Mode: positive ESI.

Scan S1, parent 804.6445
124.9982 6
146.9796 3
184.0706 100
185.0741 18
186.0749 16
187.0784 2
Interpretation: The ion is C45H91NO8P+. tR 57.8 min.

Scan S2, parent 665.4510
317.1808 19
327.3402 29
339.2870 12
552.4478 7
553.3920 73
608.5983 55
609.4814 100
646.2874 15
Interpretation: Tentative composition C42H64O4P+. The selected precursor is its M+2 isotope peak. tR 59.0 min.

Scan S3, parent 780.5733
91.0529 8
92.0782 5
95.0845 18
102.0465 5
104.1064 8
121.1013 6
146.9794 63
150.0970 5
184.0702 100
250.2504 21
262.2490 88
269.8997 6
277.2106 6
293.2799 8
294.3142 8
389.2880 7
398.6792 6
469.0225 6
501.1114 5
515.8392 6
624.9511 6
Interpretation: Fragments with one fitting formula: 121.1013 C9H13+, 104.1064 C5H14NO+. tR 58.7 min.

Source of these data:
Sample origin: Homo sapiens
Instrument: LTQ Orbitrap Velos
Study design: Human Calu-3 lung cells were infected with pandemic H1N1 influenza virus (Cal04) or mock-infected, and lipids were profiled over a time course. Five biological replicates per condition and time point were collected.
Sample: strain: Calu-3; extract: MPLEx chloroform/methanol, organic phase (lipids); time: 0 h; material: cultured lung cells, lipid extract; method: lipidomics LC-MS/MS, positive mode, C18 column, LTQ Orbitrap Velos; treatment: mock infection
Project: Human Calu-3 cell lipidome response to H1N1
